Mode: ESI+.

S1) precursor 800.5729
DOMINANT (>40%): [184.073 [C5H15NO4P+]]
INTERMEDIATE (10-40%): [740.569,608.951,602.591,565.532 [C40H69O+],481.717,457.182,443.302,307.173,202.045,183.791,135.007,125.000 [C2H6O4P+],95.088,79.012]
MINOR (<10%): [767.076,712.160,704.975,695.553 [C38H80O8P+],689.658,564.517 [C32H71NO4P+],542.787,537.294,525.267,198.934,185.075,121.047,104.108 [C5H14NO+]]
A weak lead: PC 36:3;O, C44H82NO9P, [M+H]+. This scan alone may not settle the call. (p = 0.67). Retention 8.3 min.

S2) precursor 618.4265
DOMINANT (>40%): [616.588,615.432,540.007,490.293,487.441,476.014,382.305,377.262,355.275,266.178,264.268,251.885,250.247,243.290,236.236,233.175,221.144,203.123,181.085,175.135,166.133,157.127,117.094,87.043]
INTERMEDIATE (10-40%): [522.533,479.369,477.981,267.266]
Tentative composition C32H60NO10+. This spectrum alone may not be enough to confirm it. Retention 9.4 min.

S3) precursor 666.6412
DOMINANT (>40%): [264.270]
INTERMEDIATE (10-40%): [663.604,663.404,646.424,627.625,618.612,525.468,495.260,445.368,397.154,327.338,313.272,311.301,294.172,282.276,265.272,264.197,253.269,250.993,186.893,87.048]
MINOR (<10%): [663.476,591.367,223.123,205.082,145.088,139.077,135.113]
Likely the lipid Cer 42:1;O3 (C42H83NO4, [M+H]+). Much of the strong signal is not assigned to this ion. Retention 10.6 min.

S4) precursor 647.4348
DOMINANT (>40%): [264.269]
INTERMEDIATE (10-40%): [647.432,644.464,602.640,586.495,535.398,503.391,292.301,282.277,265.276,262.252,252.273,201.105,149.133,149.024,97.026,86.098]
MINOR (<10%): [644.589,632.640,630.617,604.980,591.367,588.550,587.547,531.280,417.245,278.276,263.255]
By mass alone: 149.133 C11H17+, 86.098 C5H12N+. Retention 10.7 min.

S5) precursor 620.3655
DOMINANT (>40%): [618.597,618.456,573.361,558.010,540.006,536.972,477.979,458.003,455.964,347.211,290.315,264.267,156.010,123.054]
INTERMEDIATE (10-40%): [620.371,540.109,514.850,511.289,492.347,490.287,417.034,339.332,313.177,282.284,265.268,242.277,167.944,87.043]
Tentative composition C30H54NO12+. This spectrum alone may not be enough to confirm it. Much of the strong signal is not assigned to this ion. Retention 10.8 min.

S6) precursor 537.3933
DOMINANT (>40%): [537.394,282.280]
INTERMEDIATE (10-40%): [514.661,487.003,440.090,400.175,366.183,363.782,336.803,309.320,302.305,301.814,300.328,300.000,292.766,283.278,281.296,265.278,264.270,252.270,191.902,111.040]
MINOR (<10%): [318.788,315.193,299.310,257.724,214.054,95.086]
By mass alone: 95.086 C7H11+. Retention 12.6 min.

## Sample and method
Instrument: maXis
Sample: run type: blank
Data set: CF Strains ASM Media
